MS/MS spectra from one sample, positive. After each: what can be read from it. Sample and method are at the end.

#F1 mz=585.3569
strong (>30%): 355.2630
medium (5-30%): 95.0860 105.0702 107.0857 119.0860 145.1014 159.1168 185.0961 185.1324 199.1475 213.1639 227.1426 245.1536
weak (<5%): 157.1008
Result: Best ion formula, uncertain: C38H49O5+. Another ion of the same compound would help confirm this. Eluted at 6.0 min.
Peaks:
  95.0860 = C7H11+
  105.0702 = C8H9+
  107.0857 = C8H11+
  119.0860 = C9H11+
  145.1014 = C11H13+
  157.1008 = C12H13+
  159.1168 = C12H15+
  185.0961 = C13H13O+
  185.1324 = C14H17+
  199.1475 = C15H19+
  213.1639 = C16H21+
  227.1426 = C16H19O+
  245.1536 = C16H21O2+
  355.2630 = C24H35O2+

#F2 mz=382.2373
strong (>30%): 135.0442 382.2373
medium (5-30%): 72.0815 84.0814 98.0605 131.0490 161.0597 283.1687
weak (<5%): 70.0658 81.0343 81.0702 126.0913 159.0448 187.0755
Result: Tentatively O=C(C=CC=CCCCCCCC=Cc1ccc2c(c1)OCO2)N1CCCC1 or a related isomer (C24H31NO3, [M+H]+). Eluted at 6.0 min.
Peaks:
  70.0658 = C4H8N+
  72.0815 = C4H10N+
  81.0343 = C5H5O+
  81.0702 = C6H9+
  84.0814 = C5H10N+
  98.0605 = C5H8NO+
  126.0913 = C7H12NO+
  131.0490 = C9H7O+
  135.0442 = C8H7O2+
  159.0448 = C10H7O2+
  161.0597 = C10H9O2+
  187.0755 = C12H11O2+
  283.1687 = C19H23O2+
  382.2373 = C24H32NO3+ (precursor)
Chance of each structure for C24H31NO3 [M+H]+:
  O=C(C=CC=CCCCCCCC=Cc1ccc2c(c1)OCO2)N1CCCC1 (19%)
  CC(C)CNC(=O)C=CC=CC=CCCCCC=Cc1ccc2c(c1)OCO2 (in silico) (4%)
  not listed (77%)

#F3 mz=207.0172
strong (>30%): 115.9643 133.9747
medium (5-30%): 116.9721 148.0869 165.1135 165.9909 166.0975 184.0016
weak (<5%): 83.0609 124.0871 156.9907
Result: No confident formula. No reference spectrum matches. Eluted at 6.0 min.

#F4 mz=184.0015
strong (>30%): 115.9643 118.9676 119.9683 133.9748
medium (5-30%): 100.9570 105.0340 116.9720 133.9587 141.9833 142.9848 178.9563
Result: Reads as inorganic or metal-containing ion. Eluted at 6.1 min.

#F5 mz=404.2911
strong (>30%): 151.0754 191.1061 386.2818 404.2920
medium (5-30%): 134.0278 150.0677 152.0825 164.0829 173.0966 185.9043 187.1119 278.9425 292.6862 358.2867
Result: Precursor loses H2O to 386.2818, CH2O2 to 358.2867. Tentative formulas, best first: C23H38N3O3+ 0.81. Top candidate: [M+H]+ of C23H37N3O3. Under C23H38N3O3+: fragments: 386.2818 C23H36N3O2+, 358.2867 C22H36N3O+, 191.1061 C12H15O2+, 187.1119 C13H15O+, 173.0966 C12H13O+, 164.0829 C8H10N3O+, 152.0825 C7H10N3O+, 151.0754 C9H11O2+. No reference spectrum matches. Eluted at 6.1 min.

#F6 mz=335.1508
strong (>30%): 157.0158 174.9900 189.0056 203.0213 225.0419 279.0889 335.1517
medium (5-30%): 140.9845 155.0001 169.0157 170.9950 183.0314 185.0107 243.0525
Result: Likely nickel adduct ion: NiC16H27N3O+. Eluted at 6.2 min.

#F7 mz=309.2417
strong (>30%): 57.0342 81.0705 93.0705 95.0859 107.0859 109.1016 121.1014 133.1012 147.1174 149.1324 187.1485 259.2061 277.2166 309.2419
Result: A weak lead: FA 18:3;O methyl ester, C19H32O3, [M+H]+. Eluted at 6.2 min.
Peaks:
  57.0342 = C3H5O+
  81.0705 = C6H9+
  93.0705 = C7H9+
  95.0859 = C7H11+
  107.0859 = C8H11+
  109.1016 = C8H13+
  121.1014 = C9H13+
  133.1012 = C10H13+
  147.1174 = C11H15+
  149.1324 = C11H17+
  259.2061 = C18H27O+
  277.2166 = C18H29O2+
  309.2419 = C19H33O3+ (precursor)

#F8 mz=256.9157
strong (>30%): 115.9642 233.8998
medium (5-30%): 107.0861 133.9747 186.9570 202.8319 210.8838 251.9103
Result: Reads as inorganic or metal-containing ion. Eluted at 6.2 min.

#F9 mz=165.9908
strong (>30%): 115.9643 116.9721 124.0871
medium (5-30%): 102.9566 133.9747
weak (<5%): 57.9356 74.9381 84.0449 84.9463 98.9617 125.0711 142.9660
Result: Reads as inorganic or metal-containing ion. Eluted at 6.2 min.

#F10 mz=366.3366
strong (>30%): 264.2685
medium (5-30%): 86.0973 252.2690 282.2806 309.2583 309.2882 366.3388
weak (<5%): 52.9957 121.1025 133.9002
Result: A weak lead: Cer 23:1;O2, C23H45NO3, [M+H-H2O]+. Eluted at 6.3 min.
Peaks:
  86.0973 = C5H12N+
  252.2690 = C17H34N+
  264.2685 = C18H34N+
  282.2806 = C18H36NO+
  366.3388 = C23H44NO2+ (precursor)

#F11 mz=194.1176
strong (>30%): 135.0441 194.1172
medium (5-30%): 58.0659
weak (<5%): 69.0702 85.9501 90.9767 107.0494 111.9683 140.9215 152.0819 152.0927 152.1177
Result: [M]+ of C11H16NO2; best candidate, uncertain: (4-carboxyphenyl)methyl-trimethylazanium, C[N+](C)(C)Cc1ccc(C(=O)O)cc1. Eluted at 6.4 min.
Peaks:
  58.0659 = C3H8N+
  107.0494 = C7H7O+
  135.0441 = C8H7O2+
  194.1172 = C11H16NO2+ (precursor)
Chance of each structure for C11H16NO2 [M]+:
  (4-carboxyphenyl)methyl-trimethylazanium, C[N+](C)(C)Cc1ccc(C(=O)O)cc1 (57%)
  (3-carboxyphenyl)methyl-trimethylazanium, C[N+](C)(C)Cc1cccc(C(=O)O)c1 (6%)
  not listed (37%)

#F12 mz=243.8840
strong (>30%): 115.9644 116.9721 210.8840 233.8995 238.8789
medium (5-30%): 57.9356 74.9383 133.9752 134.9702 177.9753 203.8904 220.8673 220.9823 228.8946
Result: Reads as inorganic or metal-containing ion. Eluted at 6.4 min.

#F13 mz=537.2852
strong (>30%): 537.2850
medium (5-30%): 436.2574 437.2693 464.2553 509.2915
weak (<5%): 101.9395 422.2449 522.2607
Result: Ion C33H37N4O3+, likely [M+H]+ of C33H36N4O3; structure open. Class: Tetrapyrroles and derivatives. Eluted at 6.4 min.
Peaks:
  422.2449 = C25H32N3O3+
  437.2693 = C29H33N4+
  509.2915 = C32H37N4O2+
  537.2850 = C33H37N4O3+ (precursor)
Chance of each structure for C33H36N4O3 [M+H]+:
  C=Cc1c(C)c2[nH]c1=CC1=NC(=Cc3[nH]c4c(c3C)C(=O)OC(=O)C4C3N=C(C=2)C(C)C3CCC)C(CC)=C1C (14%)
  C=Cc1c(C)c2cc3nc(c(C)c4nc(cc5[nH]c(cc1[nH]2)c(C)c5CC)C(C)=C4)C(CCC(=O)OC=O)C3C (10%)
  C=Cc1c2[nH]c(c1C)C=C1NC(=C3CC(=O)OC(=O)c4c3[nH]c(c4C)C=c3[nH]c(c(C)c3CC)=C2)C(CC)C1C (4%)
  not listed (72%)

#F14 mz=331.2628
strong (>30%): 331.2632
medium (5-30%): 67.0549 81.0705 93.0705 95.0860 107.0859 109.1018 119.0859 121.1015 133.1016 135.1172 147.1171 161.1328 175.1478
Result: A weak lead: FA 22:4;O, C22H36O3, [M+H-H2O]+. Eluted at 6.5 min.
Peaks:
  67.0549 = C5H7+
  81.0705 = C6H9+
  93.0705 = C7H9+
  95.0860 = C7H11+
  107.0859 = C8H11+
  109.1018 = C8H13+
  119.0859 = C9H11+
  121.1015 = C9H13+
  133.1016 = C10H13+
  135.1172 = C10H15+
  147.1171 = C11H15+
  161.1328 = C12H17+
  175.1478 = C13H19+
  331.2632 = C22H35O2+ (precursor)

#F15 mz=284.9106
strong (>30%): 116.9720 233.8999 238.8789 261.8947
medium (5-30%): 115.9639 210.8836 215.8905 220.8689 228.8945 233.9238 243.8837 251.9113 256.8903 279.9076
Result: Reads as inorganic or metal-containing ion. Eluted at 6.5 min.

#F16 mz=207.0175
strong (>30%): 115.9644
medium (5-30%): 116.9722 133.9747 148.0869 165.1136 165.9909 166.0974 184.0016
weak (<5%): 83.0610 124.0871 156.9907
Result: No confident formula. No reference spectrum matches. Eluted at 6.5 min.

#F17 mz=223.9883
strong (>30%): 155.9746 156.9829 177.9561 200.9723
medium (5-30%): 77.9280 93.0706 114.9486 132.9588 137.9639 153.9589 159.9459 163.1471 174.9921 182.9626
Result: Reads as inorganic or metal-containing ion. Eluted at 6.6 min.

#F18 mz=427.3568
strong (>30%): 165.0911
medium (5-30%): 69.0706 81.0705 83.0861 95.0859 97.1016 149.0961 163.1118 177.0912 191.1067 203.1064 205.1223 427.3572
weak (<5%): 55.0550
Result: Ion C29H47O2+, likely [M+H]+ of C29H46O2; structure open. Class: Prenol lipids. Eluted at 6.6 min.
Peaks:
  55.0550 = C4H7+
  69.0706 = C5H9+
  81.0705 = C6H9+
  83.0861 = C6H11+
  95.0859 = C7H11+
  97.1016 = C7H13+
  149.0961 = C10H13O+
  163.1118 = C11H15O+
  165.0911 = C10H13O2+
  177.0912 = C11H13O2+
  191.1067 = C12H15O2+
  203.1064 = C13H15O2+
  205.1223 = C13H17O2+
  427.3572 = C29H47O2+ (precursor)
Chance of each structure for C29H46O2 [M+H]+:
  CC(C)=CCCC(C)=CCCC(C)CCCC1(C)CCc2c(C)c(O)c(C)c(C)c2O1 (49%)
  not listed (51%)

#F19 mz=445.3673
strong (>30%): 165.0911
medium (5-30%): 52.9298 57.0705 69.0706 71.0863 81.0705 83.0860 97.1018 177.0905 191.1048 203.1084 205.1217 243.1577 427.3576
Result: Ion C29H49O3+, likely [M+H]+ of C29H48O3; structure open. Class: Prenol lipids. Eluted at 6.6 min.
Peaks:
  57.0705 = C4H9+
  69.0706 = C5H9+
  71.0863 = C5H11+
  81.0705 = C6H9+
  83.0860 = C6H11+
  97.1018 = C7H13+
  165.0911 = C10H13O2+
  177.0905 = C11H13O2+
  205.1217 = C13H17O2+
  427.3576 = C29H47O2+
Chance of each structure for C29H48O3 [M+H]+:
  Cc1c(C)c2c(c(C)c1O)CC(=O)C(C)(CCCC(C)CCCC(C)CCCC(C)C)O2 (13%)
  Cc1c(C)c2c(c(C)c1O)CCC(C)(CCCC(C)CCCC(C)CCCC1(C)CO1)O2 (in silico) (3%)
  not listed (84%)

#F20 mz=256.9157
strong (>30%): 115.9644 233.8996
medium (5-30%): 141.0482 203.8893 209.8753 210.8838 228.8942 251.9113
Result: Reads as inorganic or metal-containing ion. Eluted at 6.8 min.

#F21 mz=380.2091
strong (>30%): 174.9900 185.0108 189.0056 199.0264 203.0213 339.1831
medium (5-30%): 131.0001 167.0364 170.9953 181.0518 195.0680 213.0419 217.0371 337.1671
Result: Reads as metal adduct ion. Eluted at 6.8 min.

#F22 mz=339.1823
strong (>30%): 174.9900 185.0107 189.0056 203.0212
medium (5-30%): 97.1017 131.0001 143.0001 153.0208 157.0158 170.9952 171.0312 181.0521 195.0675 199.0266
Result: Likely nickel adduct ion: NiC18H33O2+. Eluted at 6.8 min.

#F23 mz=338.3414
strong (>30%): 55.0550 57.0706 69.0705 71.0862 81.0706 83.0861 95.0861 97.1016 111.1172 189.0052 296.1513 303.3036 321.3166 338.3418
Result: A weak lead: FA 22:1 amide, C22H43NO, [M+H]+. Eluted at 6.8 min.
Peaks:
  55.0550 = C4H7+
  57.0706 = C4H9+
  69.0705 = C5H9+
  71.0862 = C5H11+
  81.0706 = C6H9+
  83.0861 = C6H11+
  95.0861 = C7H11+
  97.1016 = C7H13+
  111.1172 = C8H15+
  321.3166 = C22H41O+
  338.3418 = C22H44NO+ (precursor)

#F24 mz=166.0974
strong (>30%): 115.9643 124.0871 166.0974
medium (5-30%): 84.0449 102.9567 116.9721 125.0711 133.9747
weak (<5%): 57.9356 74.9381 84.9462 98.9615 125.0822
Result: Ion formula C8H12N3O+; adduct and structure open. A better scan would help confirm this. Some main peaks are unassigned, so the spectrum may be mixed. Eluted at 6.8 min.

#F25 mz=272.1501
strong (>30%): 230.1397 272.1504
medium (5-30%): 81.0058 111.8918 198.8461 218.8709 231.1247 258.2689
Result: Precursor loses C2H2O to 230.1397. No confident formula. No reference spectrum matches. Eluted at 6.9 min.

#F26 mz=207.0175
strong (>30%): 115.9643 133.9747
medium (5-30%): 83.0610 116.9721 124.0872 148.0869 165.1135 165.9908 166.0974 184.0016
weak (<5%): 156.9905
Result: Fragments with one fitting formula: 83.0610 C4H7N2+. No confident formula. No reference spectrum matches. Eluted at 6.9 min.

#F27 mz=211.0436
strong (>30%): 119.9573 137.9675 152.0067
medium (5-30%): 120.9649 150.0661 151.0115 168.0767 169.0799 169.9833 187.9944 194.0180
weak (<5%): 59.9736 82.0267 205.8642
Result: Tentative formulas, best first: C6H16BrN2O+ 0.11. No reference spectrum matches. Eluted at 6.9 min.

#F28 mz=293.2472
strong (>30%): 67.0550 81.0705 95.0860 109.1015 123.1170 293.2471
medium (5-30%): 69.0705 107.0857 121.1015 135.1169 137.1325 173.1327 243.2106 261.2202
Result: A weak lead: FA 18:3 methyl ester, C19H32O2, [M+H]+. Eluted at 6.9 min.
Peaks:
  67.0550 = C5H7+
  69.0705 = C5H9+
  81.0705 = C6H9+
  95.0860 = C7H11+
  107.0857 = C8H11+
  109.1015 = C8H13+
  121.1015 = C9H13+
  123.1170 = C9H15+
  135.1169 = C10H15+
  137.1325 = C10H17+
  243.2106 = C18H27+
  293.2471 = C19H33O2+ (precursor)

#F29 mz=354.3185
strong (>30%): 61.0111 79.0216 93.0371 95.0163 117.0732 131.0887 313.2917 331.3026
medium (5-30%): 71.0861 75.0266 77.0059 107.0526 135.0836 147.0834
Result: Fragments with one fitting formula: 71.0861 C5H11+. No confident formula. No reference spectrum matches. Eluted at 7.0 min.

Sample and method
Organism or sample type: Homo sapiens
MS platform: Q Exactive
Method: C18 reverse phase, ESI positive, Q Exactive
Clinical group: rheumatoid arthritis
Time: visit T3
Material: feces
Treatment: anti-inflammatory diet
Extract: methanol-water (1:1)
Title: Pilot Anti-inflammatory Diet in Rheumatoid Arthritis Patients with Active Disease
